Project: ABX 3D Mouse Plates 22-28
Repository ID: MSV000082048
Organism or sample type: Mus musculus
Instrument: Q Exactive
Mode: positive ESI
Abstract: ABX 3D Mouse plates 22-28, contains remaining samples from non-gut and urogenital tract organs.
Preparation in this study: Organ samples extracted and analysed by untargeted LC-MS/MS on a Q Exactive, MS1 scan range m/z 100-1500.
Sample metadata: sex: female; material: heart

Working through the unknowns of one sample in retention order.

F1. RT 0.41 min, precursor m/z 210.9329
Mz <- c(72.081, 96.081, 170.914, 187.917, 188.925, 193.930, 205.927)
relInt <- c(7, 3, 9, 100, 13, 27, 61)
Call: Reads as inorganic or metal-containing ion. Confidence 0.80.

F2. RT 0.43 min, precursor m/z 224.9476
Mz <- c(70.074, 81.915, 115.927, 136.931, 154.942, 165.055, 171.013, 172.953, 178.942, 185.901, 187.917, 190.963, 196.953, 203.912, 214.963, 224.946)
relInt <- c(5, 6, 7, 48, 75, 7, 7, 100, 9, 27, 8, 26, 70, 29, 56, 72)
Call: Reads as inorganic or metal-containing ion. Confidence 0.80.

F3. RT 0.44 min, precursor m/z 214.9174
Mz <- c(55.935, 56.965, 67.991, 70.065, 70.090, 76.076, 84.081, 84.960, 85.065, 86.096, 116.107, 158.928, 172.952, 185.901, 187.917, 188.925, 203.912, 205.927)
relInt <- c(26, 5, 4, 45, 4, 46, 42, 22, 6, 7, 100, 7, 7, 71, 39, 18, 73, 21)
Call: No confident formula. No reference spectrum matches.

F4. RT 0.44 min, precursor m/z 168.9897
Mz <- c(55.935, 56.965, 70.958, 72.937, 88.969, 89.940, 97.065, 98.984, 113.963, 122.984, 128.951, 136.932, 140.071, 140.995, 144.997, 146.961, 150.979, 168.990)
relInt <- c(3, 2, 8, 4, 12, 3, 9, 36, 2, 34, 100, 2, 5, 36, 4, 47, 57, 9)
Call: C3H6O6P+; most likely C3H5O6P as [M+H]+. No structure assigned. Confidence 0.78.
Chance of each structure: O=C(CO)C(=O)P(=O)(O)O as [M+H]+ (in silico) 4%; Phosphoenolpyruvate, C=C(OP(=O)(O)O)C(=O)O as [M+H]+ 4%; 2-phosphoglyceric acid, O=C(O)C(CO)OP(=O)(O)O as [M+H-H2O]+ 4%; O=CC(C=O)OP(=O)(O)O as [M+H]+ (in silico) 3%; not listed 85%
Peaks: 98.984 = H4O4P+; 122.984 = C2H4O4P+; 140.995 = C2H6O5P+; 150.979 = C3H4O5P+; 168.990 = C3H6O6P+ precursor

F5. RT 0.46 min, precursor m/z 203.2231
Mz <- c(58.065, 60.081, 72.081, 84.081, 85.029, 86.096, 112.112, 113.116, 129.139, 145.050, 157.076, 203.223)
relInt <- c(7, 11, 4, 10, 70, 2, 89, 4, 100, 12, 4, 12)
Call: C10H26N4, seen as [M+H]+; assigned to Spermine, NCCCNCCCCNCCCN. Much of the strong signal is not assigned to this ion.

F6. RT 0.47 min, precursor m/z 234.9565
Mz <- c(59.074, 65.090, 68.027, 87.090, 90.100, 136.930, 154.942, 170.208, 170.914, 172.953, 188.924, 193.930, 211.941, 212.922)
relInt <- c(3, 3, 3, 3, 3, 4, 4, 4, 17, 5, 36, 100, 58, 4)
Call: Reads as inorganic or metal-containing ion. Confidence 0.80.

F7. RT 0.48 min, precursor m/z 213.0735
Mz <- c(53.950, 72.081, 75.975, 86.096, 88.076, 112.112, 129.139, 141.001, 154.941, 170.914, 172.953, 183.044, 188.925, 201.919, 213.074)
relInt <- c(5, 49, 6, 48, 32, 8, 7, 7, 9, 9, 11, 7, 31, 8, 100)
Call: No confident formula. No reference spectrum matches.

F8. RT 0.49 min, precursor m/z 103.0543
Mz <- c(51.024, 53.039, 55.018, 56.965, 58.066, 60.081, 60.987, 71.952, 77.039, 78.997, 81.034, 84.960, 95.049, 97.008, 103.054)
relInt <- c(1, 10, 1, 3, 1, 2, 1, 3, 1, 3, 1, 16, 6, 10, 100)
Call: Ion formula C8H7+; adduct and structure open. A better scan would help confirm this.

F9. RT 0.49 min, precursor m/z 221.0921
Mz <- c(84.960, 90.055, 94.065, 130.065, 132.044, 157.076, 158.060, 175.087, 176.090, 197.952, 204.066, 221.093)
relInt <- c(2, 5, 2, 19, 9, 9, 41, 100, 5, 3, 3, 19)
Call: [M+H]+ of C11H12N2O3; best candidate, uncertain: Oxindolylalanine, NC(CC1C(=O)Nc2ccccc21)C(=O)O. Class: Indoles and derivatives. Confidence 0.64.
Chance of each structure for C11H12N2O3 [M+H]+: Oxindolylalanine, NC(CC1C(=O)Nc2ccccc21)C(=O)O 64%; O=C(O)C1CC2c3ccccc3NOC2N1 4%; 2-(3-amino-2-oxo-3,4-dihydro-1H-quinolin-4-yl)acetic acid, NC1C(=O)Nc2ccccc2C1CC(=O)O 4%; O=C(O)C1CC2(O)c3ccccc3NC2N1 3%; not listed 25%
Peaks: 90.055 = C3H8NO2+; 130.065 = C9H8N+; 132.044 = C8H6NO+; 157.076 = C10H9N2+; 158.060 = C10H8NO+; 175.087 = C10H11N2O+; 221.093 = C11H13N2O3+ precursor

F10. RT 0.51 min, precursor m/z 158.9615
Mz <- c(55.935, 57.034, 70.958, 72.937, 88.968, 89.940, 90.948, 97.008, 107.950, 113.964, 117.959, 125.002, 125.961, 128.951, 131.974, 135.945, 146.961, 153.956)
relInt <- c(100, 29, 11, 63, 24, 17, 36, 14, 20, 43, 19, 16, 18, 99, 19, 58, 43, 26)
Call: Reads as inorganic or metal-containing ion. Confidence 0.80.

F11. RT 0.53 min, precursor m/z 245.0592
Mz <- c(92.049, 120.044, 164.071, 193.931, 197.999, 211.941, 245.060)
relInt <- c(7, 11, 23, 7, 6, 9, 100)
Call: C9H13N2O4S+; most likely C9H12N2O4S as [M+H]+. No structure assigned. Confidence 0.85.
Chance of each structure for C9H12N2O4S [M+H]+: O=C(Cc1cccnc1)NCCS(=O)(=O)O (in silico) 13%; not listed 87%
Peaks: 92.049 = C6H6N+; 120.044 = C7H6NO+; 164.071 = C9H10NO2+; 245.060 = C9H13N2O4S+ precursor

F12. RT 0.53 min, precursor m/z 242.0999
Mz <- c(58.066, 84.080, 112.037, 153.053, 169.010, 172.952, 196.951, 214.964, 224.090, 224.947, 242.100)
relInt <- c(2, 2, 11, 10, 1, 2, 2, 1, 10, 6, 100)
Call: Likely pantothenic acid, CC(C)(CO)C(O)C(=O)NCCC(=O)O (C9H17NO5, [M+Na]+). Confidence 0.82.
Chance of each structure for C9H17NO5 [M+Na]+: pantothenic acid, CC(C)(CO)C(O)C(=O)NCCC(=O)O 82%; not listed 18%
Peaks: 58.066 = C3H8N+; 84.080 = C5H10N+; 112.037 = C3H7NNaO2+; 153.053 = C6H10NaO3+; 224.090 = C9H15NNaO4+; 242.100 = C9H17NNaO5+ precursor

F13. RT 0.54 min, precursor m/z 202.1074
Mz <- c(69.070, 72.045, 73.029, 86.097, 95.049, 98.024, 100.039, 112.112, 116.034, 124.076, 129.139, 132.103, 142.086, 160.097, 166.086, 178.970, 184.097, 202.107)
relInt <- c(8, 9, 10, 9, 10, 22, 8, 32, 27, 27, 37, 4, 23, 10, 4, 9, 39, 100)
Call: Likely pantothenic acid, CC(C)(CO)C(O)C(=O)NCCC(=O)O (C9H17NO5, [M+H-H2O]+). Class: Organooxygen compounds. Confidence 0.85.
Chance of each structure for C9H17NO5 [M+H-H2O]+: pantothenic acid, CC(C)(CO)C(O)C(=O)NCCC(=O)O 85%; not listed 15%
Peaks: 69.070 = C5H9+; 72.045 = C3H6NO+; 73.029 = C3H5O2+; 86.097 = C5H12N+; 95.049 = C6H7O+; 98.024 = C4H4NO2+; 100.039 = C4H6NO2+; 112.112 = C7H14N+; 116.034 = C4H6NO3+ (piece *C(=O)NCCC(=O)O); 124.076 = C7H10NO+; 132.103 = C6H14NO2+; 142.086 = C7H12NO2+; 160.097 = C7H14NO3+; 166.086 = C9H12NO2+; 184.097 = C9H14NO3+; 202.107 = C9H16NO4+ precursor

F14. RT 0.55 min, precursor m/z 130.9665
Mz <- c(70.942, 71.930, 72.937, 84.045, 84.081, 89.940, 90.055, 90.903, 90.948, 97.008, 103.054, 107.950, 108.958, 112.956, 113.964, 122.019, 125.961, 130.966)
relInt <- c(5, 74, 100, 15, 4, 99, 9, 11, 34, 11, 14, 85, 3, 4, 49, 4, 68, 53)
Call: Reads as iron adduct ion (FeC2H5NO2+). Confidence 0.97.

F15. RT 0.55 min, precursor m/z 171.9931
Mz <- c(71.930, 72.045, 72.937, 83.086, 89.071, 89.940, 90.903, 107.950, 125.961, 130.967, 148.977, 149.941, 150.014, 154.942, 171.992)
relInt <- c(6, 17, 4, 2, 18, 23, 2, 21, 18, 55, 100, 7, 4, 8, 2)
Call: Reads as inorganic or metal-containing ion. Confidence 0.80.

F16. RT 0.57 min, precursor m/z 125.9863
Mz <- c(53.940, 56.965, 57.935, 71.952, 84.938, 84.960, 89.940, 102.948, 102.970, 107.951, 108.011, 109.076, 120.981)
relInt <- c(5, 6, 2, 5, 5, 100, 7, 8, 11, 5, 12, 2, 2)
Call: Reads as inorganic or metal-containing ion. Confidence 0.80.

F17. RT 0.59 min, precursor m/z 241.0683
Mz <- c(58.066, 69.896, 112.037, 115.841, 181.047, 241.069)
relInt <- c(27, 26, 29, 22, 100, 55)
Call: C9H14NaO6+; most likely C9H14O6 as [M+Na]+. No structure assigned.

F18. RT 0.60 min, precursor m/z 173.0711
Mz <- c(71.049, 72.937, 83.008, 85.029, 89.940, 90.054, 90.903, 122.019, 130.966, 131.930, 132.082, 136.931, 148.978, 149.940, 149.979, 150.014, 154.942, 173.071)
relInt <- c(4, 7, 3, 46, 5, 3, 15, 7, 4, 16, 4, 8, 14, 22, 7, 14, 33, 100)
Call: Tentative composition C10H9N2O+. Possibly formed in the source. Much of the strong signal is not assigned to this ion.

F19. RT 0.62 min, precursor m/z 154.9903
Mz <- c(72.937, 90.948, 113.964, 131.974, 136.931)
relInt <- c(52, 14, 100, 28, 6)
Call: Reads as inorganic or metal-containing ion. Confidence 0.80.

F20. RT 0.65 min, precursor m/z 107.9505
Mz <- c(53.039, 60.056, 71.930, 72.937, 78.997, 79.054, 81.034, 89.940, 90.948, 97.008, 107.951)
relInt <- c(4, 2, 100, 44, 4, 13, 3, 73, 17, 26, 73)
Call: Reads as inorganic or metal-containing ion. Confidence 0.80.

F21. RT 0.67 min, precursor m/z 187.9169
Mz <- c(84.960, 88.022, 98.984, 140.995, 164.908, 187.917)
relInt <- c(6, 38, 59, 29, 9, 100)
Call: Reads as inorganic or metal-containing ion. A better scan would help confirm this. Confidence 0.78.

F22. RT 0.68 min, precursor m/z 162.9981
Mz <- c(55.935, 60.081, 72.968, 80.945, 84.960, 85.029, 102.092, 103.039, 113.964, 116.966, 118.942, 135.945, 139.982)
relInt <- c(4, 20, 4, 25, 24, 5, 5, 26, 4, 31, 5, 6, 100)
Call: Reads as inorganic or metal-containing ion. Confidence 0.80.

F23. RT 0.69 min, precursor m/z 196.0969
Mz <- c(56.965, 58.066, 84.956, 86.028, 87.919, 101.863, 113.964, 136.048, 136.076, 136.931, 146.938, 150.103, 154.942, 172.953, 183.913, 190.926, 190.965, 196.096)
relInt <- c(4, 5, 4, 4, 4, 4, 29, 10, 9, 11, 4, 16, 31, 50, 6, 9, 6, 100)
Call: Ion formula C10H14NO3+; adduct and structure open. A better scan would help confirm this.

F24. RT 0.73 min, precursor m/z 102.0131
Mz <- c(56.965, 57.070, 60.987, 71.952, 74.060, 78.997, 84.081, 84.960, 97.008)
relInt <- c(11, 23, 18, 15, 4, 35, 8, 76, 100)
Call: Reads as inorganic or metal-containing ion. Confidence 0.80.

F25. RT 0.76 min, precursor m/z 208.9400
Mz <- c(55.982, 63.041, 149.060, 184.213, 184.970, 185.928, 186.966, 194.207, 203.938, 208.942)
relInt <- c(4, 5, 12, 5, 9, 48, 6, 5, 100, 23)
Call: Reads as inorganic or metal-containing ion. Confidence 0.80.
